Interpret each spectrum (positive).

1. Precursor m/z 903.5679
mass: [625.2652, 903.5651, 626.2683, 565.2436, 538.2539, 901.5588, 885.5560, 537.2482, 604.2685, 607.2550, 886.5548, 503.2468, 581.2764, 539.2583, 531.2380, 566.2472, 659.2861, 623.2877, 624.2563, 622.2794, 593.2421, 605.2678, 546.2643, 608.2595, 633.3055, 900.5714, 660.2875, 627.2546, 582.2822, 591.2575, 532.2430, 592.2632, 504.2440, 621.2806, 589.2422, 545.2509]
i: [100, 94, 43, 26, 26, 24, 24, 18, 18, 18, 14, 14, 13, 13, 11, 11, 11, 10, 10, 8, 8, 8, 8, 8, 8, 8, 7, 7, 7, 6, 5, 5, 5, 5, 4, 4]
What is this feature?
Ion formula probably C55H75N4O7+. This spectrum alone may not be enough to confirm it. RT 7.2 min.
Peak formulas, by exact mass: 503.2468 C34H33NO3+•; 537.2482 C32H33N4O4+; 538.2539 C29H36N3O7+; 546.2643 C36H36NO4+; 565.2436 C33H33N4O5+; 581.2764 C34H37N4O5+; 604.2685 C38H38NO6+; 607.2550 C35H35N4O6+; 622.2794 C38H40NO7+; 625.2652 C35H37N4O7+; 633.3055 C38H41N4O5+; 659.2861 C41H41NO7+•

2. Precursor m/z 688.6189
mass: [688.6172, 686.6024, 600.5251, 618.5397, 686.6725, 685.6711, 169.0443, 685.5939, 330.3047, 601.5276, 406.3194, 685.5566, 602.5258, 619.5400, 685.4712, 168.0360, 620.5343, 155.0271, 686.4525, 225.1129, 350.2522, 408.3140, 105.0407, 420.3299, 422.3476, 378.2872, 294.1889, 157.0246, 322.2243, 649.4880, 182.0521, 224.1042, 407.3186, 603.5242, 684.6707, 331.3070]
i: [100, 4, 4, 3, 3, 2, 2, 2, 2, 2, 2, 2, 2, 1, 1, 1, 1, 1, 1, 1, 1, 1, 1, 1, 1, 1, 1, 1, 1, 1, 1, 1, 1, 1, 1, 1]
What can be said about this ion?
Likely inorganic or metal-containing ion. This scan alone may not settle the call. RT 7.6 min.

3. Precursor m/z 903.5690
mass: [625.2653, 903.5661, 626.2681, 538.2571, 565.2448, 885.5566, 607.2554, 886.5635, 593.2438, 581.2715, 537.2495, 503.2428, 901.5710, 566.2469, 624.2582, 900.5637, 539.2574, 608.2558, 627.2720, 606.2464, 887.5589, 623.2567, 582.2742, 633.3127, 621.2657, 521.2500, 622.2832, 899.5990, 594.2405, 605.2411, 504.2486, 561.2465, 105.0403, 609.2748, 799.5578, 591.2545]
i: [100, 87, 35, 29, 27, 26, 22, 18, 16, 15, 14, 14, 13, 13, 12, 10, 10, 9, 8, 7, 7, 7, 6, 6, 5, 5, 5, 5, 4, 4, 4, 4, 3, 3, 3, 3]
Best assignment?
Ion formula probably C55H75N4O7+. This spectrum alone may not be enough to confirm it. RT 7.1 min.
Peak formulas, by exact mass: 537.2495 C32H33N4O4+; 539.2574 C38H35O3+; 565.2448 C33H33N4O5+; 607.2554 C35H35N4O6+; 624.2582 C35H36N4O7+•; 625.2653 C35H37N4O7+; 886.5635 C55H74N4O6+•; 903.5661 C55H75N4O7+ precursor

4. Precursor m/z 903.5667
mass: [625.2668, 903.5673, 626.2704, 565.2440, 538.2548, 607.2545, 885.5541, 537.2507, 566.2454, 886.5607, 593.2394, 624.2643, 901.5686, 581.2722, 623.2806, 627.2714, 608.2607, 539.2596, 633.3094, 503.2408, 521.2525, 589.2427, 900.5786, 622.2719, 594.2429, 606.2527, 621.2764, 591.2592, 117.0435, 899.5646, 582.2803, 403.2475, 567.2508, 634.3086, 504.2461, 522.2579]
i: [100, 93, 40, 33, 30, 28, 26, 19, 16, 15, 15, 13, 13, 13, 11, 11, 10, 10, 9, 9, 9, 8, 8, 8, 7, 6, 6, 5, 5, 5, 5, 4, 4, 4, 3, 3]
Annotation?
Ion formula probably C55H75N4O7+. This spectrum alone may not be enough to confirm it. RT 7.2 min.
Peak formulas, by exact mass: 403.2475 C24H35O5+; 521.2525 C31H37O7+; 537.2507 C32H33N4O4+; 538.2548 C29H36N3O7+; 565.2440 C33H33N4O5+; 589.2427 C35H33N4O5+; 591.2592 C35H35N4O5+; 593.2394 C34H33N4O6+; 607.2545 C35H35N4O6+; 625.2668 C35H37N4O7+; 885.5541 C55H73N4O6+ (loss of H2O); 886.5607 C55H74N4O6+•; 903.5673 C55H75N4O7+ precursor

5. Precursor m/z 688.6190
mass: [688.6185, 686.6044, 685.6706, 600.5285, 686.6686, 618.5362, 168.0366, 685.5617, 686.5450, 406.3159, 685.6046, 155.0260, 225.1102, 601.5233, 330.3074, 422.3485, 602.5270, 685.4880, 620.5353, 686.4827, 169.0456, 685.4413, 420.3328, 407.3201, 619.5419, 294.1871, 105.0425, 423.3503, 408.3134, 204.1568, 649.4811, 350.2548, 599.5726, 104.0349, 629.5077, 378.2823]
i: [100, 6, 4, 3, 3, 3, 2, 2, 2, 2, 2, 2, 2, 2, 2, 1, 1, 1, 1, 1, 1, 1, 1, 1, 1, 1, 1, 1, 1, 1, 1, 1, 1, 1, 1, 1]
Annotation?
Likely inorganic or metal-containing ion. This scan alone may not settle the call. RT 7.5 min.

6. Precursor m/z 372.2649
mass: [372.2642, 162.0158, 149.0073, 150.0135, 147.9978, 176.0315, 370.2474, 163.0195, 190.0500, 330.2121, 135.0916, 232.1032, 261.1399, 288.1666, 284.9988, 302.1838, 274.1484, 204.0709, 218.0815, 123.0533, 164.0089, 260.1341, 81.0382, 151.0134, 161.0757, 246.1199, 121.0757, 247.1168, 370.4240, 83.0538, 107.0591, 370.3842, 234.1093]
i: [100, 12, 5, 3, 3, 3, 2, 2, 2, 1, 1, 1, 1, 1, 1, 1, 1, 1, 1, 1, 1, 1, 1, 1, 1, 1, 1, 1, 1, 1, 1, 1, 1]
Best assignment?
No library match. No confident formula. By mass alone: 135.0916 C8H11N2+, 121.0757 C7H9N2+. RT 7.1 min.

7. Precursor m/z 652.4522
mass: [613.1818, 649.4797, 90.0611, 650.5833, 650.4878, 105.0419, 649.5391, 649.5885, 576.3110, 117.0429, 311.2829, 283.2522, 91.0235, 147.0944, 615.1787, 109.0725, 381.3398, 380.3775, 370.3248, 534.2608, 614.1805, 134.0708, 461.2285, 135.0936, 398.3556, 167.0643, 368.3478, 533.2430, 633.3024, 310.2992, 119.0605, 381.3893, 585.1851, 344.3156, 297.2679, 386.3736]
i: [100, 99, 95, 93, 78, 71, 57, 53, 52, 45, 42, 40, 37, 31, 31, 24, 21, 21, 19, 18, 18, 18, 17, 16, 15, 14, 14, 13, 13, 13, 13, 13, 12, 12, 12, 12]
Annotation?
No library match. No confident formula. By mass alone: 134.0708 C7H8N3+, 119.0605 C7H7N2+. RT 7.3 min.

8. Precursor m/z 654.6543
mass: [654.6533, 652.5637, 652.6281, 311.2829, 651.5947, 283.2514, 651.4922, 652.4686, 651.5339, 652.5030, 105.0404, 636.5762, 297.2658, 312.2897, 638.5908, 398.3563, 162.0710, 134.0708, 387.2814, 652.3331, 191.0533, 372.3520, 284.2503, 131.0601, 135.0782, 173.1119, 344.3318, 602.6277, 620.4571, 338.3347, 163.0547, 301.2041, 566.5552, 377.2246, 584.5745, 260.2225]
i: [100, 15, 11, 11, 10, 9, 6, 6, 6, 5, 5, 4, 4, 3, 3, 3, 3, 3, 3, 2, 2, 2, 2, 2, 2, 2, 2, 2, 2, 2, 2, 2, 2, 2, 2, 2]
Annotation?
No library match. No confident formula. By mass alone: 163.0547 C13H7+, 134.0708 C7H8N3+, 131.0601 C8H7N2+. RT 7.6 min.

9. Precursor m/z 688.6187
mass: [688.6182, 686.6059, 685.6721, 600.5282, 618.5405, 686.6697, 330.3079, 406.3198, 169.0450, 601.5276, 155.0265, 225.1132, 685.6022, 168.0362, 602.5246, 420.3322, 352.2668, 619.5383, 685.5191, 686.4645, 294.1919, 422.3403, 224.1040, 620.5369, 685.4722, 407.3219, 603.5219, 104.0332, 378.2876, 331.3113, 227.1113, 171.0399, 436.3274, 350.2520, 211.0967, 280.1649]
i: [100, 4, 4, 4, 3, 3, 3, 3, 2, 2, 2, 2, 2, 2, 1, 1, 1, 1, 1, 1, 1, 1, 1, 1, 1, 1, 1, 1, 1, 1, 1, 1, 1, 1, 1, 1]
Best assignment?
Likely inorganic or metal-containing ion. This scan alone may not settle the call. RT 7.6 min.

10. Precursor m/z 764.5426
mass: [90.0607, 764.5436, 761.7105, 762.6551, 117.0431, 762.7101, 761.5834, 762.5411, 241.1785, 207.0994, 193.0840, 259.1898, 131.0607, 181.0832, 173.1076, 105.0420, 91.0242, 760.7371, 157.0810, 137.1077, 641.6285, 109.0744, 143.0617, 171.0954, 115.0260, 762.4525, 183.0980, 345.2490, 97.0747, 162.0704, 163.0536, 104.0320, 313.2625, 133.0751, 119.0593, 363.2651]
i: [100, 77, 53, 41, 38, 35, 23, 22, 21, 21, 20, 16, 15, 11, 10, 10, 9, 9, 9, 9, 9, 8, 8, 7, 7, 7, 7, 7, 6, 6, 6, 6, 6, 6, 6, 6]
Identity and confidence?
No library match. No confident formula. By mass alone: 173.1076 C11H13N2+, 137.1077 C8H13N2+, 131.0607 C8H7N2+. RT 7.3 min.

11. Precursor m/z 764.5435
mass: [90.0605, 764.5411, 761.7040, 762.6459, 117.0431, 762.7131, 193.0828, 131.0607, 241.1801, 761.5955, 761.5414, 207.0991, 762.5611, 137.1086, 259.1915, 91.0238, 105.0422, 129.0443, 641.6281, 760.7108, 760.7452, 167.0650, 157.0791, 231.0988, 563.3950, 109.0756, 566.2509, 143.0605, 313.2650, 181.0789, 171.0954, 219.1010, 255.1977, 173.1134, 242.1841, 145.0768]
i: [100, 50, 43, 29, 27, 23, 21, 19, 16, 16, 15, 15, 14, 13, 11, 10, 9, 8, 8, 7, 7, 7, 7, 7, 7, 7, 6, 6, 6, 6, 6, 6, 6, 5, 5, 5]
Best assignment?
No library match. No confident formula. By mass alone: 143.0605 C9H7N2+, 131.0607 C8H7N2+, 129.0443 C8H5N2+, 109.0756 C6H9N2+. RT 7.4 min.

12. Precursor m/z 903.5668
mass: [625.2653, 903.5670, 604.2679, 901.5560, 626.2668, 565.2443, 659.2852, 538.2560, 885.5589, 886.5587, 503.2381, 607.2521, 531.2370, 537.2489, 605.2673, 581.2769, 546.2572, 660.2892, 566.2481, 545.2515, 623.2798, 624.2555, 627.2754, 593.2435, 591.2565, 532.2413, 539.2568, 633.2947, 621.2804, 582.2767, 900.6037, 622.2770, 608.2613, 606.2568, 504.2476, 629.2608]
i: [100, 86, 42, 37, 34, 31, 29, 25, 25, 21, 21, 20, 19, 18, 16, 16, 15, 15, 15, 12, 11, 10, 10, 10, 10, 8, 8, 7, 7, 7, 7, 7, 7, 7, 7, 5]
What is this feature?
Ion formula probably C55H75N4O7+. This spectrum alone may not be enough to confirm it. RT 7.3 min.
Peak formulas, by exact mass: 504.2476 C29H34N3O5+; 537.2489 C32H33N4O4+; 538.2560 C29H36N3O7+; 565.2443 C33H33N4O5+; 581.2769 C34H37N4O5+; 624.2555 C35H36N4O7+•; 625.2653 C35H37N4O7+; 633.2947 C39H41N2O6+; 659.2852 C41H41NO7+•; 886.5587 C55H74N4O6+•; 903.5670 C55H75N4O7+ precursor
Ranked candidates for C55H74N4O7 [M+H]+: C=Cc1c(C)c2cc3nc(c4c5nc(cc6[nH]c(cc1[nH]2)c(C)c6CC)C(C)=C5C(=O)OC4(O)C(=O)OC)C(CCC(=O)OCC=C(C)CCCC(C)CCCC(C)CCCC(C)C)C3C 0.10; something else 0.90

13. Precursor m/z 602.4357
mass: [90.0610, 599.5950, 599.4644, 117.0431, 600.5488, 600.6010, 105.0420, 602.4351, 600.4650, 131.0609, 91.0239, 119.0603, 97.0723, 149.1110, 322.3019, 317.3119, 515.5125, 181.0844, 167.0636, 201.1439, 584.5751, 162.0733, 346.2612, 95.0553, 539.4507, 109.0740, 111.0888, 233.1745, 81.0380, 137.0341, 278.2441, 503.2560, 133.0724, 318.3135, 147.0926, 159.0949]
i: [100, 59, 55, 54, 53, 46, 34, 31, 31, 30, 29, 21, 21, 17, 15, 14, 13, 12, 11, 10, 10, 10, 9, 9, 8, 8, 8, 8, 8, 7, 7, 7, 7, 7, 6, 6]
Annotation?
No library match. No confident formula. By mass alone: 137.0341 C6H5N2O2+, 131.0609 C8H7N2+, 119.0603 C7H7N2+. RT 7.5 min.

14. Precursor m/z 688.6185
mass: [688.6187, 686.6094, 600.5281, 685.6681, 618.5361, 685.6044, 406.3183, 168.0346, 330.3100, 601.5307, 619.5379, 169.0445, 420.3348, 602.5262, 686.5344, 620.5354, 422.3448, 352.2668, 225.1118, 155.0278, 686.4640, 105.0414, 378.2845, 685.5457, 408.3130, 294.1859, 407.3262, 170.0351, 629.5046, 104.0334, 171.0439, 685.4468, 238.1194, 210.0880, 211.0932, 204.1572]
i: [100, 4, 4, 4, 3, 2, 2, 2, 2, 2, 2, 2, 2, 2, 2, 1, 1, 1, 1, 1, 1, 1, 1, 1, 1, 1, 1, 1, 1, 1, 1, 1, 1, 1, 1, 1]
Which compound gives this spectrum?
Likely inorganic or metal-containing ion. This scan alone may not settle the call. RT 7.6 min.

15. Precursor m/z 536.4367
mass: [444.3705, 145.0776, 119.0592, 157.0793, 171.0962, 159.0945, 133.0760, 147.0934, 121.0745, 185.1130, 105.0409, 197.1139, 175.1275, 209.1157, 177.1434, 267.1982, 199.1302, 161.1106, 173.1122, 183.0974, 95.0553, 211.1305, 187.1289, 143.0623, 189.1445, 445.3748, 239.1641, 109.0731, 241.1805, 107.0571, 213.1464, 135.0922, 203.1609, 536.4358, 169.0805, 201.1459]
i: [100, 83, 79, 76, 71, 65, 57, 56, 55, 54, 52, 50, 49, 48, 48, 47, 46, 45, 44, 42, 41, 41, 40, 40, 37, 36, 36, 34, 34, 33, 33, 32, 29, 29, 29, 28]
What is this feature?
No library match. No confident formula. By mass alone: 135.0922 C8H11N2+, 133.0760 C8H9N2+. RT 7.1 min.

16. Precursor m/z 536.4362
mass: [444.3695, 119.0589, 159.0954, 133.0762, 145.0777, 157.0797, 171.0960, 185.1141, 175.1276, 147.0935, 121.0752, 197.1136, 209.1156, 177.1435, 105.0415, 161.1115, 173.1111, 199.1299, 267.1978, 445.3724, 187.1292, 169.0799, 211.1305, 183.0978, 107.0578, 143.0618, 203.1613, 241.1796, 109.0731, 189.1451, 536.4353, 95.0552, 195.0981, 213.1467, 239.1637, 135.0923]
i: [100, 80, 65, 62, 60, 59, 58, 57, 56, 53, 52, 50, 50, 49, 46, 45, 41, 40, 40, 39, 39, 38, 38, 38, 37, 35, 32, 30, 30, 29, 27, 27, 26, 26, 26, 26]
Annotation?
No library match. No confident formula. By mass alone: 133.0762 C8H9N2+. RT 7.1 min.

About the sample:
Species: Moorena bouillonii
MS platform: impact HD
Study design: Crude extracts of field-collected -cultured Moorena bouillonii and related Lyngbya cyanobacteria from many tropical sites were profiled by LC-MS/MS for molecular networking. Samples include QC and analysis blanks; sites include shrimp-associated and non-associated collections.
Setting: Guam
Material: cyanobacterial biomass
Shrimp association: nonshrimp
Extract: dichloromethane-methanol (2:1)
Latitude and longitude as deposited: 13.44 N, 144.64 E
Dataset: Moorena bouillonii extracts
Accession: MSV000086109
